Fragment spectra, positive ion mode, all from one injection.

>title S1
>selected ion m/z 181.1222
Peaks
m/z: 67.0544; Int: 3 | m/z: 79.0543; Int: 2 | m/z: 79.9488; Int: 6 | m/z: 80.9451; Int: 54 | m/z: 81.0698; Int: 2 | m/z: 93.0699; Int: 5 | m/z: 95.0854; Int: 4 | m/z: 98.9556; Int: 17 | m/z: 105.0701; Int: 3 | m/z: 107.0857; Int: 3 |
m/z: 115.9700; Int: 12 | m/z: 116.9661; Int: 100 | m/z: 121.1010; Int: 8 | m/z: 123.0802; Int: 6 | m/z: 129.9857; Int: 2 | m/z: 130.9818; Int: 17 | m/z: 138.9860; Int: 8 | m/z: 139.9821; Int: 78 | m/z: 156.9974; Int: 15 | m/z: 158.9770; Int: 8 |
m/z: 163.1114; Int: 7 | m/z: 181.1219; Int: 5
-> The ion is C11H17O2+. Some main peaks are unassigned, so the spectrum may be mixed.

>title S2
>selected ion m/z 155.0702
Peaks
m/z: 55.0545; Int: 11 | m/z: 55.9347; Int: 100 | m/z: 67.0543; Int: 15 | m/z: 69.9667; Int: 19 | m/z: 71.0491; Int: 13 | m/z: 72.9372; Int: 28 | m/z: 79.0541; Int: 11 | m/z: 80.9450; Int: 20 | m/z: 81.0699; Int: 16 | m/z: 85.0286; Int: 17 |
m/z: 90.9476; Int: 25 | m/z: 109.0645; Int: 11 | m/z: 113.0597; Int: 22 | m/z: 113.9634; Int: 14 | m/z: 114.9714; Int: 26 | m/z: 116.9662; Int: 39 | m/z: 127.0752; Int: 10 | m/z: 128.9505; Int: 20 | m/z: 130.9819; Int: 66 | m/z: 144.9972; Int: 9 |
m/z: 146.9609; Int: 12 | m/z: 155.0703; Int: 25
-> Ion formula probably C8H11O3+. Some main peaks are unassigned, so the spectrum may be mixed.

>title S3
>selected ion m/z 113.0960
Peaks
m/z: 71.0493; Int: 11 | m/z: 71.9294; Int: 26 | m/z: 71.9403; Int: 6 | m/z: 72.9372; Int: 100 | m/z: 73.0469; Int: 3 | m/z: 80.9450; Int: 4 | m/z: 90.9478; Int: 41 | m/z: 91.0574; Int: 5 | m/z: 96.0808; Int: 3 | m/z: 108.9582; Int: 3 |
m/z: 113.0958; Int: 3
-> Ion formula probably C7H13O+. Some main peaks are unassigned, so the spectrum may be mixed.

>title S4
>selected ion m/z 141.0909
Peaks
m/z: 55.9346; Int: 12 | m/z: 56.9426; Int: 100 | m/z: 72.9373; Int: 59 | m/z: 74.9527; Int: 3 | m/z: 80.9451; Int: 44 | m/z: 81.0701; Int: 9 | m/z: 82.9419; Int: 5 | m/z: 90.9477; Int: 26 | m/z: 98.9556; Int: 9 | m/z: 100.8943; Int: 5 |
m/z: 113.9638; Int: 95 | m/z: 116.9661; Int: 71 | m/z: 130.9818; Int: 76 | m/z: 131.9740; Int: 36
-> Likely inorganic or metal-containing ion. Estimated probability 0.80.

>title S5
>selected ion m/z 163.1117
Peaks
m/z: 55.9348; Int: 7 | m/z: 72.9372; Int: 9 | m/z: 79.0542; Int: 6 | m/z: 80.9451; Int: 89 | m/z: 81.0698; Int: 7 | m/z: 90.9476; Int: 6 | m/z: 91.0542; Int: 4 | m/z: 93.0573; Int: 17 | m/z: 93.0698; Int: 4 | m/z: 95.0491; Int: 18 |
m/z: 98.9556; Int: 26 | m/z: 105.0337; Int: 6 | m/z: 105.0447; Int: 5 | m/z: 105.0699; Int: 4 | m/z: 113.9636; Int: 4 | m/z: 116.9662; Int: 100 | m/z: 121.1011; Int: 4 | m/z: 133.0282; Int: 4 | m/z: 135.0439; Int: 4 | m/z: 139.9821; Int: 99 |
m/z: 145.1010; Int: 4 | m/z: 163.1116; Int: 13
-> Ion formula probably C11H15O+. Some main peaks are unassigned, so the spectrum may be mixed.

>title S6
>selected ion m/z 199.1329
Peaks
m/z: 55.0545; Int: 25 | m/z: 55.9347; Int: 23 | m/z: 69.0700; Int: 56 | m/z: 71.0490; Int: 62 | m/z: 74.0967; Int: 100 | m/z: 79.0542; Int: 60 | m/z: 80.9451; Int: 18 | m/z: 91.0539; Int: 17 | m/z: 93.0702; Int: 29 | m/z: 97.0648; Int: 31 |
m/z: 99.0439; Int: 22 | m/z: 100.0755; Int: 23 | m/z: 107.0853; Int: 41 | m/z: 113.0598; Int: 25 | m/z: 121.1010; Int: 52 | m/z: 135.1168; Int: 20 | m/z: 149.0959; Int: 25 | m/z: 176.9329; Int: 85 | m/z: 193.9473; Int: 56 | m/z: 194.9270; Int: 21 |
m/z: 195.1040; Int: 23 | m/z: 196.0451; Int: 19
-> Likely formula C11H18O3 ([M+H]+, ion C11H19O3+). Estimated probability 0.81.
Peak assignments: 55.0545 C4H7+ | 69.0700 C5H9+ | 71.0490 C4H7O+ | 79.0542 C6H7+ | 91.0539 C7H7+ | 93.0702 C7H9+ | 97.0648 C6H9O+ | 99.0439 C5H7O2+ | 107.0853 C8H11+ (C3H8O3 lost) | 113.0598 C6H9O2+ (C5H10O lost) | 121.1010 C9H13+ (C2H6O3 lost) | 135.1168 C10H15+ (CH2O2 + H2O lost) | 149.0959 C10H13O+ (CH6O2 lost)

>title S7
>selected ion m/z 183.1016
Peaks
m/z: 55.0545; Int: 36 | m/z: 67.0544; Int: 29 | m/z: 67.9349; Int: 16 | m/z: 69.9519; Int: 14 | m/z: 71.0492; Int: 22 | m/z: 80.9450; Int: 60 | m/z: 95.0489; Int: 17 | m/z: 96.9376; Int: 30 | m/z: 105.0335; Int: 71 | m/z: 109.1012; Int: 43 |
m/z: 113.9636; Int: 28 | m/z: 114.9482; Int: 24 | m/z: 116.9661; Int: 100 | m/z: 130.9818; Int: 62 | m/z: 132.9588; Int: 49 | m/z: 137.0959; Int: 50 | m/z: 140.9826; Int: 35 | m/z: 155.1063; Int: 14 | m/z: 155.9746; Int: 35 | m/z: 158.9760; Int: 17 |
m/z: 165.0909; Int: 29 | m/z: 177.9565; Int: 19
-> Ion formula probably C10H15O3+. Some main peaks are unassigned, so the spectrum may be mixed.

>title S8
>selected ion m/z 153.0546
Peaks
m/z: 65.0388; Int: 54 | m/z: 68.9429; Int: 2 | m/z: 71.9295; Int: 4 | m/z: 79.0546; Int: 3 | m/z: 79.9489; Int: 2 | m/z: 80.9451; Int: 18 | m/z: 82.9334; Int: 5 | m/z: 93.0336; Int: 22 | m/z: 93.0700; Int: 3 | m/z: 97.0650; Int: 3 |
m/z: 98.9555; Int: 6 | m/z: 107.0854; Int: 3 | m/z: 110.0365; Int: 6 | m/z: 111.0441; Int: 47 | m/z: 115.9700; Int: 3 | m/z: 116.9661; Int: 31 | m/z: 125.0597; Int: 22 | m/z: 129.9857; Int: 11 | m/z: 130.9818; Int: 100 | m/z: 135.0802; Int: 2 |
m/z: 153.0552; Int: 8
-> Likely formula C8H8O3 ([M+H]+, ion C8H9O3+). Some main peaks are unassigned, so the spectrum may be mixed.

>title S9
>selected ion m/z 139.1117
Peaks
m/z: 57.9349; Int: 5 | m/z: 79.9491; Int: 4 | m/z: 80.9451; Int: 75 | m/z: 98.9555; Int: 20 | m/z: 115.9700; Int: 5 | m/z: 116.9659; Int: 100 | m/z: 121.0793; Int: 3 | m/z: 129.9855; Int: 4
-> Ion formula probably C9H15O+. The call may need more than this one scan. Some main peaks are unassigned, so the spectrum may be mixed.

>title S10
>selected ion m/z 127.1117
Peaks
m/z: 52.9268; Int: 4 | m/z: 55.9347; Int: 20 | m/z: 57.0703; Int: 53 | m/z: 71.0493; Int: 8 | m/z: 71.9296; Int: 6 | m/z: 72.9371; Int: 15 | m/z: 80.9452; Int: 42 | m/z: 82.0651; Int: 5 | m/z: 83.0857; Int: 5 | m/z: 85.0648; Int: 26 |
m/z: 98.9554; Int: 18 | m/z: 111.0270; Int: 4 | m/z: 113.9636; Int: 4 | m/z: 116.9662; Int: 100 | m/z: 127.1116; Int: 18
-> The ion is C8H15O+. Some main peaks are unassigned, so the spectrum may be mixed.

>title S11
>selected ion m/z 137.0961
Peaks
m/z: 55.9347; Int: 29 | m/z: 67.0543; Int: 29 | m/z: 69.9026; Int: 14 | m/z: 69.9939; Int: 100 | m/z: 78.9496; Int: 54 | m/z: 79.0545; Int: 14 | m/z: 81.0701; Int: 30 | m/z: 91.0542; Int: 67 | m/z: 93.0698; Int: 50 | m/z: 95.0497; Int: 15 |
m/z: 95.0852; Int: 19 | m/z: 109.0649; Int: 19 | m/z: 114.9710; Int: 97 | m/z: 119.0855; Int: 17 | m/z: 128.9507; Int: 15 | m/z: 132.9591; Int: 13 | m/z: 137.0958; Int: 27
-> The ion is C9H13O+. Some main peaks are unassigned, so the spectrum may be mixed.

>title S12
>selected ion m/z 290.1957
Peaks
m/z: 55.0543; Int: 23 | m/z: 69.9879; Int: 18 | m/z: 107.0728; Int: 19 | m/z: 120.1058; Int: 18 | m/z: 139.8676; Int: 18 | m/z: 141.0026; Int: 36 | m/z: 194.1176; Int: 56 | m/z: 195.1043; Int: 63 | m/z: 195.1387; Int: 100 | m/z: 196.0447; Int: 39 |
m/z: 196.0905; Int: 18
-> Ion formula probably C14H28NO5+. Some main peaks are unassigned, so the spectrum may be mixed.

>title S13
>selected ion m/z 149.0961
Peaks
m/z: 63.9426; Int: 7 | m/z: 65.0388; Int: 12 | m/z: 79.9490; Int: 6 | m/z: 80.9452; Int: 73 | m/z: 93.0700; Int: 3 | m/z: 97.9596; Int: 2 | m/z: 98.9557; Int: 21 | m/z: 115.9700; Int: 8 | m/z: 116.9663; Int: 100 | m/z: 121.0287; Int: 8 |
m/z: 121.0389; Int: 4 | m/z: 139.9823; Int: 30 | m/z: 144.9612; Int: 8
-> Ion formula probably C10H13O+. Some main peaks are unassigned, so the spectrum may be mixed.

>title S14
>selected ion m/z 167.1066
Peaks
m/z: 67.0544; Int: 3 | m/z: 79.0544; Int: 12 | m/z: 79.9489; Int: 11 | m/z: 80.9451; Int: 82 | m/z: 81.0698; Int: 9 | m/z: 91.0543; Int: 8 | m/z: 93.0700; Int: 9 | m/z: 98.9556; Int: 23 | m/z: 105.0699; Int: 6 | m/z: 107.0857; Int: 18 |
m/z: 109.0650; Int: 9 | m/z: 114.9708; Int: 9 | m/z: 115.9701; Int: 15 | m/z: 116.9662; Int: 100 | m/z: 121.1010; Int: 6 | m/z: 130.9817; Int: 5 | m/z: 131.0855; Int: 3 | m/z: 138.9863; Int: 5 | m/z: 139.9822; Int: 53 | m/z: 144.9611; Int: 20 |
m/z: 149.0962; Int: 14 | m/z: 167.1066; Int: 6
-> Ion formula probably C10H15O2+. Some main peaks are unassigned, so the spectrum may be mixed.

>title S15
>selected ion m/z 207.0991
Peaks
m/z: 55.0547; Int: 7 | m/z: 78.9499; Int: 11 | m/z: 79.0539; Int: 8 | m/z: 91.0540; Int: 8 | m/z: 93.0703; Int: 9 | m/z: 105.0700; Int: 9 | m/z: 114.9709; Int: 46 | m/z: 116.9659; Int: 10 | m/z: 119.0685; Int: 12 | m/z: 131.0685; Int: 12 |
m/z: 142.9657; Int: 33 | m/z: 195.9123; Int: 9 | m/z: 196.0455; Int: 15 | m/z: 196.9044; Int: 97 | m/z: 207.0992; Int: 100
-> By mass alone: 93.0703 C7H9+, 79.0539 C6H7+, 55.0547 C4H7+.

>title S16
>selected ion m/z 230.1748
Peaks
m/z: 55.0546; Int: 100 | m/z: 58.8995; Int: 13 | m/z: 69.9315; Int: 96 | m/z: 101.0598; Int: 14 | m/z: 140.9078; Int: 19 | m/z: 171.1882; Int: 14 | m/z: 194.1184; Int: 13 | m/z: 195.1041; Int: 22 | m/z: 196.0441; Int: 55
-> The ion is C12H24NO3+. Some main peaks are unassigned, so the spectrum may be mixed.

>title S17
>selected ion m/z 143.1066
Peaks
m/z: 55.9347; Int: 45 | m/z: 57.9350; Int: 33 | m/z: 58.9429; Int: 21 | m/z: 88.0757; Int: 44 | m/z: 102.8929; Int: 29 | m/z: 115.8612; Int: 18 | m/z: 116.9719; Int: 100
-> Ion formula probably C8H15O2+. Some main peaks are unassigned, so the spectrum may be mixed.

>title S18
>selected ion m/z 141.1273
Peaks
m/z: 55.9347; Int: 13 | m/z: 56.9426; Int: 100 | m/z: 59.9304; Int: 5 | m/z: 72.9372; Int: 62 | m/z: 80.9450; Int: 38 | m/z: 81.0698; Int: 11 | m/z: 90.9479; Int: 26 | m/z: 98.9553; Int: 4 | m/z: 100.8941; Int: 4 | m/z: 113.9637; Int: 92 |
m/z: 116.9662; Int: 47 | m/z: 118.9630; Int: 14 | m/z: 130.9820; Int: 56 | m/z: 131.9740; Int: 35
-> Ion formula probably C9H17O+. Some main peaks are unassigned, so the spectrum may be mixed.

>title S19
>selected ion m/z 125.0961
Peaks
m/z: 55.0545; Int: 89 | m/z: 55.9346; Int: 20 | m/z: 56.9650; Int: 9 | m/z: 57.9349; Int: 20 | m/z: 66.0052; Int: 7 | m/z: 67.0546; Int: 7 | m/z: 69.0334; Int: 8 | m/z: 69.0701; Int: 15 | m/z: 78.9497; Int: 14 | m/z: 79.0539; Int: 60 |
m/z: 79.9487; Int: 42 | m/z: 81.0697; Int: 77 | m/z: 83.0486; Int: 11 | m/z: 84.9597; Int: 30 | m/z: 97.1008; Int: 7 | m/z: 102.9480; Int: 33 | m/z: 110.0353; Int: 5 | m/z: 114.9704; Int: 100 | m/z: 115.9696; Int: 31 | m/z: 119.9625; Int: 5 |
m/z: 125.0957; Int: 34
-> The ion is C8H13O+. Some main peaks are unassigned, so the spectrum may be mixed.

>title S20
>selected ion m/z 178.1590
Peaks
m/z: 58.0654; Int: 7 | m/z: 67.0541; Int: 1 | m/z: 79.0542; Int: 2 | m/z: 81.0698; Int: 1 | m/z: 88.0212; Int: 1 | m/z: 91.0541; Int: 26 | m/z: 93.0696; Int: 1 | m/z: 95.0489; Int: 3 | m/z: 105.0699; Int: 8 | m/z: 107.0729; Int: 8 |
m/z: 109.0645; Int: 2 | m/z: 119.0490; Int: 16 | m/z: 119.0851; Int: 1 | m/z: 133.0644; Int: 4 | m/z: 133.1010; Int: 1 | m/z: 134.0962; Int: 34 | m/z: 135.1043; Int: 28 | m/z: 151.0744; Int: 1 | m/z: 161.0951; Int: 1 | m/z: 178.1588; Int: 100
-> Ion formula probably C12H20N+. The call may need more than this one scan. Estimated probability 0.67.
Peak assignments: 58.0654 C3H8N+ | 79.0542 C6H7+ (C6H13N lost) | 91.0541 C7H7+ (C5H13N lost) | 105.0699 C8H9+ (C4H11N lost) | 107.0729 C7H9N+• | 134.0962 C9H12N+ (C3H8 lost) | 135.1043 C9H13N+• | 178.1588 C12H20N+ (precursor)

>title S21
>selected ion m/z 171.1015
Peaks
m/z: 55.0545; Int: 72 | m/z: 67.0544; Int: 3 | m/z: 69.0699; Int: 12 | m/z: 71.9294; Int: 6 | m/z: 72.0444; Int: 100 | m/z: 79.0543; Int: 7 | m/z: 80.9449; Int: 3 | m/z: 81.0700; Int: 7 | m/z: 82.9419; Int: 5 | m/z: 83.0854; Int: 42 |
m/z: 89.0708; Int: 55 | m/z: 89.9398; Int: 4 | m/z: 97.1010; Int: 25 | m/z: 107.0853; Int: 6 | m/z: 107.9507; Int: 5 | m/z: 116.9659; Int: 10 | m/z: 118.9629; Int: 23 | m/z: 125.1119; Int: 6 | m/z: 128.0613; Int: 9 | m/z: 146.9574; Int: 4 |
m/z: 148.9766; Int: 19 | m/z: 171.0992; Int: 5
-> The ion is C9H15O3+. Some main peaks are unassigned, so the spectrum may be mixed.

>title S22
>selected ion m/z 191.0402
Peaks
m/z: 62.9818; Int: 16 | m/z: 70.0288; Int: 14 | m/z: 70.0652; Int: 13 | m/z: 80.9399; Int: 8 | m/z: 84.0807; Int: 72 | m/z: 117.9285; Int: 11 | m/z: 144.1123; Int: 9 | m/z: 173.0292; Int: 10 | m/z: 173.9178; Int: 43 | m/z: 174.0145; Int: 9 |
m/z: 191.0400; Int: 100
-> Mass differences fit NH3 to 174.0145, H2O to 173.0292.
